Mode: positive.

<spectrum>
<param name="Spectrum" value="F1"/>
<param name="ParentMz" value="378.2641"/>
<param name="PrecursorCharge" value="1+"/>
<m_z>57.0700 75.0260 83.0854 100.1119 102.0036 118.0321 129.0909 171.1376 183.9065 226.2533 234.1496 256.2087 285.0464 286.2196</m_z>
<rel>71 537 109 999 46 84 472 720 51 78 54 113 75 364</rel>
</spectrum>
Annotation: Fragments with one fitting formula: 100.1119 C6H14N+, 83.0854 C6H11+, 57.0700 C4H9+. Formula: undetermined. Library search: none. Retention time: 11.3 min.

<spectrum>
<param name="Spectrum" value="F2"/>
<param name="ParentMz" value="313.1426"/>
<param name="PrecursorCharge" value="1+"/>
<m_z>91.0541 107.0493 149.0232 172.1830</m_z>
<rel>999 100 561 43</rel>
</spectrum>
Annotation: Formula: undetermined. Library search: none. Retention time: 13.2 min.

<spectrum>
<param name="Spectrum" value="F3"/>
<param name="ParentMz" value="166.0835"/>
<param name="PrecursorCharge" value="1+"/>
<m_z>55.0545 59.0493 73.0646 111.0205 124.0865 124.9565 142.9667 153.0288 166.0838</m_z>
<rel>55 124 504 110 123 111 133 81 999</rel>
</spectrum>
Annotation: Fragments with one fitting formula: 59.0493 C3H7O+, 55.0545 C4H7+. Formula: undetermined. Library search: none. Retention time: 14.1 min.

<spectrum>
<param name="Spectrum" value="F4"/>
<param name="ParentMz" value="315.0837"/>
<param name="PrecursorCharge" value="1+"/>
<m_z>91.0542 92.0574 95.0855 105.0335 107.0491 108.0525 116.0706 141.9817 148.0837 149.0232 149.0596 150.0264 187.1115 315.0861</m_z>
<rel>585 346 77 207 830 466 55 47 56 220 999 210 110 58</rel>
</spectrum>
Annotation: Fragments with one fitting formula: 116.0706 C5H10NO2+. Formula: undetermined. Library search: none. Retention time: 10.9 min.

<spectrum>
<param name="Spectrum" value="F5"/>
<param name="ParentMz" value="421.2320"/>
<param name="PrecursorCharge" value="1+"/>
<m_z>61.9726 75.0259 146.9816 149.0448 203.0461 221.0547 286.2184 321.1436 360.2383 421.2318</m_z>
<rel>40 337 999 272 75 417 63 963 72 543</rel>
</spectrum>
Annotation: Formula: undetermined. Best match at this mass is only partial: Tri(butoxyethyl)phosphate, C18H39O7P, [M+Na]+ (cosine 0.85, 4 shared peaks). Retention time: 10.9 min.

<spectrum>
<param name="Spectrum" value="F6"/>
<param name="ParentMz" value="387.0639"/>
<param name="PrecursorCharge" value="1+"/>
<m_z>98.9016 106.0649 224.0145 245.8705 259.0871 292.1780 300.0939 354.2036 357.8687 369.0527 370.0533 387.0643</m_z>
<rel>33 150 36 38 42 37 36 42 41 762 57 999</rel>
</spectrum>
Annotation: Formula: undetermined. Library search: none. Retention time: 12.0 min.

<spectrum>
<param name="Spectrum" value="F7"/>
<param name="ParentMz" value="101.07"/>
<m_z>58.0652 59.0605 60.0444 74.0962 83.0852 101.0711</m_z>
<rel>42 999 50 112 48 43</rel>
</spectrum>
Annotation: Fragments with one fitting formula: 60.0444 C2H6NO+, 59.0605 C2H7N2+. Formula: undetermined. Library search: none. Retention time: 13.5 min.

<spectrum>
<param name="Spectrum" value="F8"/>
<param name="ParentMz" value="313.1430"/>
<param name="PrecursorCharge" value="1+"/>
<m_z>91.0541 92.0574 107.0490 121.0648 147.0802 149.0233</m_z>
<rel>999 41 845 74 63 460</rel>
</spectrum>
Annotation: Formula: undetermined. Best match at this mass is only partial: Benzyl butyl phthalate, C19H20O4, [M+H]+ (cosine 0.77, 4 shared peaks). Retention time: 11.2 min.

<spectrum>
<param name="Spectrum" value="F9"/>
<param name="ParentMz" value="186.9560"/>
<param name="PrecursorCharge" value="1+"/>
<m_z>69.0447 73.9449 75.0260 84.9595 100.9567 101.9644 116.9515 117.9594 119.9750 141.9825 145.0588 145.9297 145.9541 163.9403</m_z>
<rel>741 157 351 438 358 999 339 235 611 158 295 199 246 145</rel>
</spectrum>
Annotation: Reads as inorganic or metal-containing ion. (p = 0.80). Retention time: 14.4 min.

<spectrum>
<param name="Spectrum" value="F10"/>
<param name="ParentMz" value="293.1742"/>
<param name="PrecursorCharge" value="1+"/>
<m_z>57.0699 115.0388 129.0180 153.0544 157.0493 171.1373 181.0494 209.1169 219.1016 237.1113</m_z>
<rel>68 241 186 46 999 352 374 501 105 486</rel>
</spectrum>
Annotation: Fragments with one fitting formula: 57.0699 C4H9+. Formula: undetermined. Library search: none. Retention time: 10.8 min.

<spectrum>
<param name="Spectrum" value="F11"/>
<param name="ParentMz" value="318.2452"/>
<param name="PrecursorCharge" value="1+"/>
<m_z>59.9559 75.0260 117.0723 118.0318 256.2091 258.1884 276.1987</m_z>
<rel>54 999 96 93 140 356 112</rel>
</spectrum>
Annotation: Formula: undetermined. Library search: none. Retention time: 11.4 min.

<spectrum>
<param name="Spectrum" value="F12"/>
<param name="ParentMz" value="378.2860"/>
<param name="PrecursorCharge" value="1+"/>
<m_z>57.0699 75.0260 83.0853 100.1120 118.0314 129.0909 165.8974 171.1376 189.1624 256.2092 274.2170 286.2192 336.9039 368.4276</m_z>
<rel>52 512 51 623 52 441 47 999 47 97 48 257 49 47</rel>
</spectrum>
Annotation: Fragments with one fitting formula: 100.1120 C6H14N+, 83.0853 C6H11+, 57.0699 C4H9+. Formula: undetermined. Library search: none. Retention time: 11.3 min.

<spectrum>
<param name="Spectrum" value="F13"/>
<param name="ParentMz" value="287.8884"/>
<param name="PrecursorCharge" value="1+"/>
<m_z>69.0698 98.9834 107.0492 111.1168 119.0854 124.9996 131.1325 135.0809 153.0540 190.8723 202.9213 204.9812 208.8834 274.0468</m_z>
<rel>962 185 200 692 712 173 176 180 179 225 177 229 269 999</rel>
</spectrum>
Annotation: Fragments with one fitting formula: 69.0698 C5H9+. Formula: undetermined. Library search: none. Retention time: 14.5 min.

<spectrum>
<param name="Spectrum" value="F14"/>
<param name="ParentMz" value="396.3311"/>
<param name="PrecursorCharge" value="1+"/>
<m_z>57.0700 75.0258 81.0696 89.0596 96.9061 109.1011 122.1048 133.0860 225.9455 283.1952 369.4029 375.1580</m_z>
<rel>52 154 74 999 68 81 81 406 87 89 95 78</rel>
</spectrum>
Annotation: Fragments with one fitting formula: 89.0596 C4H9O2+, 57.0700 C4H9+. Commonly read as 89.0596 (polyethylene glycol unit), though other structures fit. Formula: undetermined. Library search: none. Retention time: 10.9 min.

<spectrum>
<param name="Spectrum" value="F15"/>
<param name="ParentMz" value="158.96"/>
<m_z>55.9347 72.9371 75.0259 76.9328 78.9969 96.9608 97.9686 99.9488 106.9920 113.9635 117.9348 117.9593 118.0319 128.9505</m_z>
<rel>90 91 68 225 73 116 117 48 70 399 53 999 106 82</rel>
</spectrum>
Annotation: Reads as inorganic or metal-containing ion. (p = 0.80). Retention time: 14.4 min.

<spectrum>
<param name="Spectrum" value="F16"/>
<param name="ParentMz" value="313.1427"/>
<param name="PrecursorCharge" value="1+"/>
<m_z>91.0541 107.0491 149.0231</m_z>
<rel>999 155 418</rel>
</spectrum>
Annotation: Formula: undetermined. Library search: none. Retention time: 11.5 min.

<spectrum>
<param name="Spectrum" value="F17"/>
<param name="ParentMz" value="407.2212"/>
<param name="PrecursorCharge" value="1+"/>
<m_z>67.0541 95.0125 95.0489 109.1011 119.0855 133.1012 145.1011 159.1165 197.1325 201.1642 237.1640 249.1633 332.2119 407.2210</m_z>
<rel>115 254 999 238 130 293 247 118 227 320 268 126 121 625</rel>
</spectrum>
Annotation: Formula: undetermined. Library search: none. Retention time: 10.8 min.

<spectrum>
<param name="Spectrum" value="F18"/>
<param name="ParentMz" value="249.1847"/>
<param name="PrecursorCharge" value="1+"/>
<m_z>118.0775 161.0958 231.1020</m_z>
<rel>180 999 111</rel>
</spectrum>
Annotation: Formula: undetermined. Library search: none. Retention time: 11.3 min.

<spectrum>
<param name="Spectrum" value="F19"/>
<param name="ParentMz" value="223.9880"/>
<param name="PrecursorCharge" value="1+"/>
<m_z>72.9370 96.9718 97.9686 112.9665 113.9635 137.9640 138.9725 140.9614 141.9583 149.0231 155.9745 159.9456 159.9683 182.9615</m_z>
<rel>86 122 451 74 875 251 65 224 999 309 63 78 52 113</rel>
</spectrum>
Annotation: Reads as inorganic or metal-containing ion. (p = 0.80). Retention time: 14.3 min.

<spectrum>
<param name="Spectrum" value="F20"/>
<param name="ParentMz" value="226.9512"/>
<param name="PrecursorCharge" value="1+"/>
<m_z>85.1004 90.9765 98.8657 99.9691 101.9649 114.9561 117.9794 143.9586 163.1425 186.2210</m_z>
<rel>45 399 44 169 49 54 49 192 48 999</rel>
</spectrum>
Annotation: Reads as inorganic or metal-containing ion. (p = 0.80). Retention time: 14.0 min.

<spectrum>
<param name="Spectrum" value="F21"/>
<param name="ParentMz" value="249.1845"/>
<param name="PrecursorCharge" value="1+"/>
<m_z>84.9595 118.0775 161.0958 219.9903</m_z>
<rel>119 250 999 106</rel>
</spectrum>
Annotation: Formula: undetermined. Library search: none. Retention time: 14.2 min.

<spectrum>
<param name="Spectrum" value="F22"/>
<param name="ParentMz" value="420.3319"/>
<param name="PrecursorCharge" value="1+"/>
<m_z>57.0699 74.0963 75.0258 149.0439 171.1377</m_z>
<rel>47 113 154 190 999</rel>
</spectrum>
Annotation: Fragments with one fitting formula: 74.0963 C4H12N+. Formula: undetermined. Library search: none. Retention time: 11.9 min.

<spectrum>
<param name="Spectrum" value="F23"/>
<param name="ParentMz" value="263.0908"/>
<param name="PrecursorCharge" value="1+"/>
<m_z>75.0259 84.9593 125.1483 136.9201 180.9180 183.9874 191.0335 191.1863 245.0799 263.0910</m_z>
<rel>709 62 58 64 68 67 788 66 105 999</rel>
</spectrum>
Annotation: Formula: undetermined. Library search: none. Retention time: 14.4 min.

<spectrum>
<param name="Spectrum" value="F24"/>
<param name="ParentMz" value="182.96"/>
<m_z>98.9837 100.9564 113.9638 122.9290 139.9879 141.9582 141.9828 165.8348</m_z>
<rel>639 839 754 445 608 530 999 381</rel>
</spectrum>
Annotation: Reads as inorganic or metal-containing ion. (p = 0.80). Retention time: 14.1 min.

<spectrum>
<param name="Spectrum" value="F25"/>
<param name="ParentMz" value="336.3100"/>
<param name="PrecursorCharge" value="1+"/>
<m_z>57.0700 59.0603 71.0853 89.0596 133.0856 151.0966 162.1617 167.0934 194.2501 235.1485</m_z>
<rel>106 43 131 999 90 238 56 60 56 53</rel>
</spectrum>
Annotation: Fragments with one fitting formula: 89.0596 C4H9O2+, 71.0853 C5H11+, 57.0700 C4H9+. Commonly read as 89.0596 (polyethylene glycol unit), though other structures fit. Formula: undetermined. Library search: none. Retention time: 11.5 min.

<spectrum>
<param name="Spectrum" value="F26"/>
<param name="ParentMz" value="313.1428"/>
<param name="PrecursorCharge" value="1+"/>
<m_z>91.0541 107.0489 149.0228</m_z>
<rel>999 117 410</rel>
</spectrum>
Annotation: Formula: undetermined. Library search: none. Retention time: 12.1 min.

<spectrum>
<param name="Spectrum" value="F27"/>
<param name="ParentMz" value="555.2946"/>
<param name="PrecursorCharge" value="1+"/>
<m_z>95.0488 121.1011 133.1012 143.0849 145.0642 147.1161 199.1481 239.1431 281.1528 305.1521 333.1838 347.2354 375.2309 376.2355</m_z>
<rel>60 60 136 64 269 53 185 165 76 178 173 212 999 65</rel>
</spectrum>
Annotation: Formula: undetermined. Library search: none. Retention time: 10.6 min.

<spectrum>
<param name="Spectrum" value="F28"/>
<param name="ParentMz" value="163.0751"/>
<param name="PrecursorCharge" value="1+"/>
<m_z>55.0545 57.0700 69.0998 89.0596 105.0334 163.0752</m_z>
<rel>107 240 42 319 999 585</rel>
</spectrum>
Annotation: Fragments with one fitting formula: 57.0700 C4H9+, 55.0545 C4H7+. Formula: undetermined. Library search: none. Retention time: 11.2 min.

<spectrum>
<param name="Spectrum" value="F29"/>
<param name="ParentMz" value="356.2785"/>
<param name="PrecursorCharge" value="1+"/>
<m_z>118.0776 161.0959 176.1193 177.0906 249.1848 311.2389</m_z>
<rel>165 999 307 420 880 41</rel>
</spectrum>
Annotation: Formula: undetermined. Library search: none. Retention time: 11.4 min.

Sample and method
Organisms in the study include: Bacteria, Fungi
MS platform: Q Exactive Plus
Preparation in this study: Wood shavings (20 mg) extracted in 50/50 methanol/water overnight; swabs extracted in ethanol; dried and reconstituted in 5% acetonitrile/water with 0.1% formic acid; reverse phase LC-MS/MS on Q Exactive Plus.
Sample: method: reverse phase LC-MS/MS, Q Exactive Plus; material: surface swab extract (ethanol) of wetted wood coupon; extract: ethanol swab extract
Dataset: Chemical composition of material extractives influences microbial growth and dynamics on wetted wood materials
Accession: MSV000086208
